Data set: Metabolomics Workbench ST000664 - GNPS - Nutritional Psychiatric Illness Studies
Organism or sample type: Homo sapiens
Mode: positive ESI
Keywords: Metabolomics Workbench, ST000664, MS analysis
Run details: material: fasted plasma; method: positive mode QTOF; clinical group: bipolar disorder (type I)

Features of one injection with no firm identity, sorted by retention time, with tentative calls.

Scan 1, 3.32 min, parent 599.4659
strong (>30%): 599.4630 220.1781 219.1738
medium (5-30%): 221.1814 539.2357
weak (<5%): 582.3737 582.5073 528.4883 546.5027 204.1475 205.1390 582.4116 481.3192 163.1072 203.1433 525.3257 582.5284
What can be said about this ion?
Best ion formula, uncertain: C36H64NaO5+. This ion alone may not settle the call.

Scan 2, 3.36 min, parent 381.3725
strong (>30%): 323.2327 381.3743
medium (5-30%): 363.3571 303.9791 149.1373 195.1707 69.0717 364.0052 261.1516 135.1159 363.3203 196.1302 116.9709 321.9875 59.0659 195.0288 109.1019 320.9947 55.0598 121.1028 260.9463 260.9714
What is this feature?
Best ion formula, uncertain: C25H49O2+. This scan alone may not settle the call.

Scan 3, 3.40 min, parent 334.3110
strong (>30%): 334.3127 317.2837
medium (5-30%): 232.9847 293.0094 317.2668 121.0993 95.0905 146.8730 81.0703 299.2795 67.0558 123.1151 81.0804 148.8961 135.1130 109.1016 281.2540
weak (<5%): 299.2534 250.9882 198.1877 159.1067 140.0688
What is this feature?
The ion is C22H40NO+.

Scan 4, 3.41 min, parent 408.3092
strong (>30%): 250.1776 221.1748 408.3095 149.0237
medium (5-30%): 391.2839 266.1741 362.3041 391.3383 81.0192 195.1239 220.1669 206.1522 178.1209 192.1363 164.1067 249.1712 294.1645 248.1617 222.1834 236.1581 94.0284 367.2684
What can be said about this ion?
The ion is C24H42NO4+. Class: Benzene and substituted derivatives. This scan alone may not settle the call.
Peaks: 81.0192: CH5O4+; 149.0237: C8H5O3+; 164.1067: C10H14NO+; 221.1748: C11H25O4+ (C13H17N lost); 266.1741: C15H24NO3+ (C9H18O lost); 362.3041: C23H40NO2+ (CH2O2 lost); 391.2839: C24H39O4+ (NH3 lost); 408.3095: precursor

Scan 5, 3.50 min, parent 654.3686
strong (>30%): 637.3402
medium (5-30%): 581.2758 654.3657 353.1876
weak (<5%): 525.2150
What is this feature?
Neutral losses: NH3 to 637.3402.

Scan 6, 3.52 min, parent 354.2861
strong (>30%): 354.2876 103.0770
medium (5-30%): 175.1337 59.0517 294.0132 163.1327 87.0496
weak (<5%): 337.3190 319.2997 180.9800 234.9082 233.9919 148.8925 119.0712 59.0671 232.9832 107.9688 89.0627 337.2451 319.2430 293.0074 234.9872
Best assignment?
Best ion formula, uncertain: C17H40NO6+. This scan alone may not settle the call.

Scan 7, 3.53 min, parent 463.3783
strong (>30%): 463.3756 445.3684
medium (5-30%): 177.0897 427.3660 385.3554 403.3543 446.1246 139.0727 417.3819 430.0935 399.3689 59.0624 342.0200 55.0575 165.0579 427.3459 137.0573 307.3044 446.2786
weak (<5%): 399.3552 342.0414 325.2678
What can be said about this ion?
Best ion formula, uncertain: C29H51O4+.

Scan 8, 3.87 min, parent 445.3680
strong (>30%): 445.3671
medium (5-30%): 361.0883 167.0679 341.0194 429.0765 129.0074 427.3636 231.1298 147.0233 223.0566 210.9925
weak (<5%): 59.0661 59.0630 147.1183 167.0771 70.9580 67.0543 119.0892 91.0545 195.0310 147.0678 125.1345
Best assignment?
The ion is C29H49O3+. This scan alone may not settle the call.

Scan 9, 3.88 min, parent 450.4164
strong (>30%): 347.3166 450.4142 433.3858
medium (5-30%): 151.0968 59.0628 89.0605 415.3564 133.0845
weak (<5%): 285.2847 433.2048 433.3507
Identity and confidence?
Ion C25H56NO5+, likely [M+NH4]+ of C25H52O5; structure open. This scan alone may not settle the call.
Peaks: 151.0968: C6H15O4+; 347.3166: C20H43O4+ (C5H13NO lost); 450.4142: precursor

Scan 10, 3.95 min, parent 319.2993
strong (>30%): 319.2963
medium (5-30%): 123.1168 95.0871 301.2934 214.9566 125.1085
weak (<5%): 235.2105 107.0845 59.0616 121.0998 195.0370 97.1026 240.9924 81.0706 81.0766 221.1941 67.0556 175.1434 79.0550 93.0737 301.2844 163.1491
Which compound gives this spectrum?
Low-mass fragments fit 163.1491 C12H19+, 123.1168 C9H15+, 81.0706 C6H9+, 79.0550 C6H7+.

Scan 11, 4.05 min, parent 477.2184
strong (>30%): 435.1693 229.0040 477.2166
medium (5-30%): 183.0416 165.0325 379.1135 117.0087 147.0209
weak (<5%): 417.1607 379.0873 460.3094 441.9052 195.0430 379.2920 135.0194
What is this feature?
Best ion formula, uncertain: C22H39O7P2+.
Peaks: 147.0209: C5H8O3P+; 165.0325: C5H10O4P+; 417.1607: C19H31O6P2+ (C3H8O lost); 435.1693: C19H33O7P2+ (C3H6 lost); 477.2166: precursor

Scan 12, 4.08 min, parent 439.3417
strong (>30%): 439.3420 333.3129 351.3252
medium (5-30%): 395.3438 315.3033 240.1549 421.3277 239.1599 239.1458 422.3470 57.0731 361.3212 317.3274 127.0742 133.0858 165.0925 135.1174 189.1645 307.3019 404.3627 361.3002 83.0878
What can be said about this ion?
The ion is C26H47O5+. This scan alone may not settle the call.

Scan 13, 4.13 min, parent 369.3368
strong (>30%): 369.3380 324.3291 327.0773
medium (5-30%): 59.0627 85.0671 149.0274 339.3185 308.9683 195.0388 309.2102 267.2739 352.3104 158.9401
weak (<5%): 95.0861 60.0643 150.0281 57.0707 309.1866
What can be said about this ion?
Best ion formula, uncertain: C23H45O3+. This ion alone may not settle the call.

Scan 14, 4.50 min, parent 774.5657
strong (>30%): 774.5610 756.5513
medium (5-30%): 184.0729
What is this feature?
Probably PC 34:2;O, C42H80NO9P, as [M+H]+.
Peaks: 184.0729: C5H15NO4P+; 756.5513: C42H79NO8P+ (H2O lost); 774.5610: precursor

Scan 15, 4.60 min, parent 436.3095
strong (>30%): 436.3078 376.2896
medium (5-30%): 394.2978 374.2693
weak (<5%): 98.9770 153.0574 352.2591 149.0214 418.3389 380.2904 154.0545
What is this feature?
Neutral losses: C2H2O to 394.2978, C2H4O2 to 376.2896.
